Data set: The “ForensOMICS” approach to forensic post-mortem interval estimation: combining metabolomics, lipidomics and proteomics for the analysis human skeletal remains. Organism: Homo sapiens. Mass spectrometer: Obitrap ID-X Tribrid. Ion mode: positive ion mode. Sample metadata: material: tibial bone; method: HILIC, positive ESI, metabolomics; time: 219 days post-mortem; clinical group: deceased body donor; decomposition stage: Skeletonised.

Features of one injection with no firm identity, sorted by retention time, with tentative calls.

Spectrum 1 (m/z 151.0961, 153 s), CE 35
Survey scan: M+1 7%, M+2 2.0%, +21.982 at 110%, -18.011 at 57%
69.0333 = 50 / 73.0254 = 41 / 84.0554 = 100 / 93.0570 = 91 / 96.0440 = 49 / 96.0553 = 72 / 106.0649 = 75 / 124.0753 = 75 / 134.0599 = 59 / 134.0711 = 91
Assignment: Best ion formula, uncertain: C6H15O4+. This scan alone may not settle the call. Much of the strong signal is not assigned to this ion.

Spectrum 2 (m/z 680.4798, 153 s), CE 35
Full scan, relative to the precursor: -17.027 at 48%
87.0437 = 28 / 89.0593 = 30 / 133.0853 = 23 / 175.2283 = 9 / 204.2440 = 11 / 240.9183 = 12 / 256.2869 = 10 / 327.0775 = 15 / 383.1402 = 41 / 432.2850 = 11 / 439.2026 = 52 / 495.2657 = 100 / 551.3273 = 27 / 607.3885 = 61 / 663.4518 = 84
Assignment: C42H67NO4P+; most likely C42H63O4P as [M+NH4]+. No structure assigned. Likely class: Organic phosphoric acids and derivatives.
Fragment ions: 663.4518: C42H64O4P+ loss of NH3; 607.3885: C38H56O4P+ loss of C4H11N; 551.3273: C34H48O4P+ loss of C8H19N; 495.2657: C30H40O4P+ loss of C12H27N; 439.2026: C26H32O4P+; 383.1402: C22H24O4P+; 327.0775: C18H16O4P+
Candidates for C42H63O4P [M+NH4]+, with the chance of each: Tris(2,4-di-tert-butylphenyl)phosphate, CC(C)(C)c1ccc(OP(=O)(Oc2ccc(C(C)(C)C)cc2C(C)(C)C)Oc2ccc(C(C)(C)C)cc2C(C)(C)C)c(C(C)(C)C)c1: 30%; other: 70%

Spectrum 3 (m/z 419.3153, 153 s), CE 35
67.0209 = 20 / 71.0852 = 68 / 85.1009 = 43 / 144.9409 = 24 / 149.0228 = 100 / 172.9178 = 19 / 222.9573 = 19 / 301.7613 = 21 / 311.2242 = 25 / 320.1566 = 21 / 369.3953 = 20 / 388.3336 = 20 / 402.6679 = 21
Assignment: Tentatively Maxacalcitol, C=C1C(=CC=C2CCCC3(C)C2CCC3C(C)OCCC(C)(C)O)CC(O)CC1O (C26H42O4, [M+H]+).

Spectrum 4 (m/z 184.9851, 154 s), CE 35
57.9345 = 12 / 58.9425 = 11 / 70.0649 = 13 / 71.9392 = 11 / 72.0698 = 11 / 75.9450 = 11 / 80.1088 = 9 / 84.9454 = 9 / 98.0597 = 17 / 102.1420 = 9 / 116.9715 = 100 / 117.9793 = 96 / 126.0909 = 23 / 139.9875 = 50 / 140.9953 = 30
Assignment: Reads as inorganic or metal-containing ion.

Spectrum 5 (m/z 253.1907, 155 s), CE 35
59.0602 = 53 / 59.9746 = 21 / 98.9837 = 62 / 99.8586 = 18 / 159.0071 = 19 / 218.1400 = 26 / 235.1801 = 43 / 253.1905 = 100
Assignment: Best ion formula, uncertain: C14H25N2O2+. This scan alone may not settle the call. The spectrum may be mixed.

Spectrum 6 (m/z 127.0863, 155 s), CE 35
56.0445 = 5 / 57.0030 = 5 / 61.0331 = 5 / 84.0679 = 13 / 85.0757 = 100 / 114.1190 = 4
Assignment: C6H11N2O+; most likely C6H10N2O as [M+H]+. No structure assigned. The spectrum may be mixed.
Fragment ions: 85.0757: C4H9N2+ loss of C2H2O

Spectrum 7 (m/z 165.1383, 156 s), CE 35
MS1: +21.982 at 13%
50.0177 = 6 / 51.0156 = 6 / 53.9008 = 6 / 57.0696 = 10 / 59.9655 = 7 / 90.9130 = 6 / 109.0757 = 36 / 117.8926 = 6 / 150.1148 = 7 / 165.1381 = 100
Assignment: C10H17N2+; most likely C10H16N2 as [M+H]+. No structure assigned.
Fragment ions: 165.1381: C10H17N2+ (precursor); 150.1148: C9H14N2+•; 109.0757: C6H9N2+ loss of C4H8; 57.0696: C4H9+ loss of C6H8N2
Candidates for C10H16N2 [M+H]+, with the chance of each: 4-tert-butylbenzene-1,2-diamine, CC(C)(C)c1ccc(N)c(N)c1: 14%; N-methyl-N-(2-methylpropyl)pyridin-2-amine, CC(C)CN(C)c1ccccn1: 7%; N-(pyridin-2-ylmethyl)butan-1-amine, CCCCNCc1ccccn1: 5%; other: 74%

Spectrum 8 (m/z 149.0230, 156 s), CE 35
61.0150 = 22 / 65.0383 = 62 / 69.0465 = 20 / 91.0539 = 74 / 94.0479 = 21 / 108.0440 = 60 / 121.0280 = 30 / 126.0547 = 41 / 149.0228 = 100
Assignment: Best ion formula, uncertain: C8H5O3+. May be an in-source fragment. The spectrum may be mixed.
